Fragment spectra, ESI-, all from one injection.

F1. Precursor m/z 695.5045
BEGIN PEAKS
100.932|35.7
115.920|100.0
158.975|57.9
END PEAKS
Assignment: Likely inorganic or metal-containing ion. tR 5.7 min. CE 30.

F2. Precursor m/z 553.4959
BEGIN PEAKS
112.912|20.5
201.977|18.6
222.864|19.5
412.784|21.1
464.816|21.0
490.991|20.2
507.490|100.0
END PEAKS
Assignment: Best ion formula, uncertain: C33H65N2O4-. This scan alone may not settle the call. Much of the strong signal is not assigned to this ion. tR 5.0 min. CE 30.

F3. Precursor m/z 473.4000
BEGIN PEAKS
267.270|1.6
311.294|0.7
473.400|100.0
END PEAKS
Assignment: Likely formula C31H54O3 ([M-H]-, ion C31H53O3-). tR 5.4 min. CE 30.

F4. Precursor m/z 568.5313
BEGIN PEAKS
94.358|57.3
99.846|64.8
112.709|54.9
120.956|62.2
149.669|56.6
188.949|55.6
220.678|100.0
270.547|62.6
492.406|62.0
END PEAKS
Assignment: Best ion formula, uncertain: C35H70NO4-. This scan alone may not settle the call. Much of the strong signal is not assigned to this ion. tR 6.1 min. CE 30.

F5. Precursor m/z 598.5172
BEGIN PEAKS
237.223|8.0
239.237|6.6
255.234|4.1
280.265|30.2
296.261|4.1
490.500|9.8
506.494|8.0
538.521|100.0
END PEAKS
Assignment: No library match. Candidate ion formulas, none certain: C34H68N3O5-, score 0.32. The spectrum may be mixed. tR 5.7 min. CE 30.

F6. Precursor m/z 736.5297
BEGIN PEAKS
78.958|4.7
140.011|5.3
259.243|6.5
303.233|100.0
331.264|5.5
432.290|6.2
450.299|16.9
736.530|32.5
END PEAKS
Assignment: Best ion formula, uncertain: C42H75NO7P-. tR 5.4 min. CE 30.
Annotated peaks: 140.011 = C2H7NO4P- | 259.243 = C19H31- | 303.233 = C20H31O2- | 331.264 = C22H35O2- | 432.290 = C22H43NO5P- | 450.299 = C22H45NO6P- | 736.530 = C42H75NO7P- (precursor)

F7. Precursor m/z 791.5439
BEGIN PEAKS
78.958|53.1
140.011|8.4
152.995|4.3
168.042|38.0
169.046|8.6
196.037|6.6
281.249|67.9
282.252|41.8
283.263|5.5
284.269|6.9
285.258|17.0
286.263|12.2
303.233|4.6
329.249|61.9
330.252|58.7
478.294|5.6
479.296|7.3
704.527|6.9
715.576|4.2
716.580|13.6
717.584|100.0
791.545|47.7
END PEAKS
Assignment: Best ion formula, uncertain: C42H80O11P-. tR 5.3 min. CE 30.

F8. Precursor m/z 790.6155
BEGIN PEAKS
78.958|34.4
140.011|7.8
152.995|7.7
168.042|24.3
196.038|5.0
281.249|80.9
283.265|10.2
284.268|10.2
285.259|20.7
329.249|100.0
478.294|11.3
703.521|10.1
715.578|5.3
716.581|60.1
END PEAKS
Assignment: Probably SM 36:1;O2, C41H83N2O6P, as [M+CH3COO]-. The selected precursor is its M+1 isotope peak. The spectrum may be mixed. tR 5.3 min. CE 30.

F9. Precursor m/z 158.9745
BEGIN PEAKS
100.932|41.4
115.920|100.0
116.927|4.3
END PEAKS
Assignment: Likely inorganic or metal-containing ion. tR 5.3 min. CE 30.

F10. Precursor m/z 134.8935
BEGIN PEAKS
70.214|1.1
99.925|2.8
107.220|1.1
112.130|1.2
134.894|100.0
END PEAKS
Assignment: Likely inorganic or metal-containing ion. This scan alone may not settle the call. tR 5.8 min. CE 30.

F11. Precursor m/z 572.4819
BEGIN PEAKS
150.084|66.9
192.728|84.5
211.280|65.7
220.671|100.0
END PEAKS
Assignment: Ion formula C34H67ClNO3-; adduct and structure open. Another ion of the same compound would help confirm this. Much of the strong signal is not assigned to this ion. tR 5.5 min. CE 30.

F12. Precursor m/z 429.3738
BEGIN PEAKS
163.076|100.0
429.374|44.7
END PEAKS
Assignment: Likely alpha-Tocopherol, Cc1c(C)c2c(c(C)c1O)CCC(C)(CCCC(C)CCCC(C)CCCC(C)C)O2 or a close isomer (C29H50O2, [M-H]-). tR 5.1 min. CE 30.
Candidates for C29H50O2 [M-H]-, with the chance of each: alpha-Tocopherol, Cc1c(C)c2c(c(C)c1O)CCC(C)(CCCC(C)CCCC(C)CCCC(C)C)O2, p=48% | Cc1c(C)c2c(c(C)c1O)CC(CCCC(C)CCCC(C)CCCC(C)C)C(C)O2, p=10% | Cc1c(C)c2c(c(C)c1O)OCC(C)(CCCC(C)CCCC(C)CCCC(C)C)C2, p=6% | 2-hexadecyl-2,5,7,8-tetramethyl-3,4-dihydrochromen-6-ol, CCCCCCCCCCCCCCCCC1(C)CCc2c(C)c(O)c(C)c(C)c2O1, p=6% | Cc1c(C)c2c(c(C)c1O)CCC(C)(CCCC(C)CC(C)CCCCCC(C)C)O2, p=4% | other, p=26%
Annotated peaks: 163.076 = C10H11O2- | 429.374 = C29H49O2- (precursor)

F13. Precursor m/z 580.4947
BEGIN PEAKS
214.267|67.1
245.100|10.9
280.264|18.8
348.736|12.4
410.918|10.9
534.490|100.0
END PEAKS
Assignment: Best ion formula, uncertain: C35H66NO5-. tR 4.9 min. CE 30.
Annotated peaks: 280.264 = C18H34NO- | 534.490 = C34H64NO3-

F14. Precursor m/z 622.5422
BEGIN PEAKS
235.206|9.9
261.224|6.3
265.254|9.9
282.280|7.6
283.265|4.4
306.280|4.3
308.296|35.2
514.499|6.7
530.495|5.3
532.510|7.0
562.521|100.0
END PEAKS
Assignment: A weak lead: Cer 36:2;O2, C36H69NO3, [M+CH3COO]-. tR 5.6 min. CE 30.
Annotated peaks: 235.206 = C16H27O- | 265.254 = C18H33O- | 282.280 = C18H36NO- | 283.265 = C18H35O2- | 306.280 = C20H36NO- | 308.296 = C20H38NO- | 514.499 = C35H64NO- | 530.495 = C35H64NO2- | 532.510 = C35H66NO2- | 562.521 = C36H68NO3-

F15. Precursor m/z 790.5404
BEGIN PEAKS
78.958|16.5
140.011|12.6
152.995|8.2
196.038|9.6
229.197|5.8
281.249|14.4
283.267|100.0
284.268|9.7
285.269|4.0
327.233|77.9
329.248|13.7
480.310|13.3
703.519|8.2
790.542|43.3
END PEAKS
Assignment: Ion formula C45H77NO8P-; adduct and structure open. Class: Glycerophospholipids. tR 5.4 min. CE 30.
Annotated peaks: 140.011 = C2H7NO4P- | 196.038 = C5H11NO5P- | 229.197 = C17H25- | 281.249 = C18H33O2- | 327.233 = C22H31O2- | 329.248 = C22H33O2- | 790.542 = C45H77NO8P- (precursor)

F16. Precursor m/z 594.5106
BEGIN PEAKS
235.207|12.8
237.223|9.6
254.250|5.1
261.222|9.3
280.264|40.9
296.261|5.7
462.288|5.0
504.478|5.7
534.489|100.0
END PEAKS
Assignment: A weak lead: Cer 34:2;O2, C34H65NO3, [M+CH3COO]-. tR 4.9 min. CE 30.
Annotated peaks: 235.207 = C16H27O- | 237.223 = C16H29O- | 254.250 = C16H32NO- | 261.222 = C18H29O- | 280.264 = C18H34NO- | 504.478 = C33H62NO2- | 534.489 = C34H64NO3-

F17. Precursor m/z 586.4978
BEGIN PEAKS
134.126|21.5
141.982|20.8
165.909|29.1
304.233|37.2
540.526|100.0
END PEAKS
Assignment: Ion formula C35H69ClNO3-; adduct and structure open. Another ion of the same compound would help confirm this. Much of the strong signal is not assigned to this ion. tR 5.8 min. CE 30.

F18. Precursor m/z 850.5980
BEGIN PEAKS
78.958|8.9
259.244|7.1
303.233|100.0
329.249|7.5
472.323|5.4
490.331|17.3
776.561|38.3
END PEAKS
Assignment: A weak lead: PC O-38:6, C46H82NO7P, [M+CH3COO]-. tR 5.1 min. CE 30.
Annotated peaks: 259.244 = C19H31- | 303.233 = C20H31O2- | 329.249 = C22H33O2- | 490.331 = C25H49NO6P- | 776.561 = C45H79NO7P-

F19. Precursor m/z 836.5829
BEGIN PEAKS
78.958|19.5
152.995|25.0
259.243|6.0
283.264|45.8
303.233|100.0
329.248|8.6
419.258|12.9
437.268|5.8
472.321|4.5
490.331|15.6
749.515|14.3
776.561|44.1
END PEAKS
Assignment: A weak lead: PC O-38:6, C46H82NO7P, [M+HCOO]-. tR 5.2 min. CE 30.
Annotated peaks: 152.995 = C3H6O5P- | 259.243 = C19H31- | 283.264 = C18H35O2- | 303.233 = C20H31O2- | 329.248 = C22H33O2- | 419.258 = C28H35O3- | 437.268 = C21H42O7P- | 472.321 = C25H47NO5P- | 490.331 = C25H49NO6P- | 749.515 = C46H72NO5P-• | 776.561 = C45H79NO7P-

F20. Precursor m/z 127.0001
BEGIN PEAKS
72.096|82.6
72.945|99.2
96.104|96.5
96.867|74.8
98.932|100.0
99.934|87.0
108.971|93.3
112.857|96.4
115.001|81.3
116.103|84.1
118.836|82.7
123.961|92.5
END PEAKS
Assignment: Likely inorganic or metal-containing ion. tR 6.0 min. CE 30.

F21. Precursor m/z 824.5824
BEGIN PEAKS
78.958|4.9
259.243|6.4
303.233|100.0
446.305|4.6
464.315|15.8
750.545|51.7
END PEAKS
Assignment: A weak lead: PC O-36:5, C44H80NO7P, [M+CH3COO]-. tR 5.1 min. CE 30.
Annotated peaks: 259.243 = C19H31- | 303.233 = C20H31O2- | 446.305 = C23H45NO5P- | 464.315 = C23H47NO6P- | 750.545 = C43H77NO7P-

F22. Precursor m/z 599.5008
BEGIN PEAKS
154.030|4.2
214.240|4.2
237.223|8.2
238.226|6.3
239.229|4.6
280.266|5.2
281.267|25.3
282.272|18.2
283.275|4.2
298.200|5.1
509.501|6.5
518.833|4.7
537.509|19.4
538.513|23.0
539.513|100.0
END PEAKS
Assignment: Likely inorganic or metal-containing ion. This scan alone may not settle the call. tR 5.5 min. CE 30.

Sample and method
Sample origin: Homo sapiens
MS platform: Thermo Q Exactive HF hybrid Orbitrap
Preparation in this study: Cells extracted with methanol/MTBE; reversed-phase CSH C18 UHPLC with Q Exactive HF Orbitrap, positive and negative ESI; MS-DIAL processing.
Treatment: fatty acid supplementation
Method: reversed phase C18, negative mode
Time: 12 days
Material: iPSC-derived cardiomyocytes
Mass range: lowmz
Genotype: HADHA mutant
Study: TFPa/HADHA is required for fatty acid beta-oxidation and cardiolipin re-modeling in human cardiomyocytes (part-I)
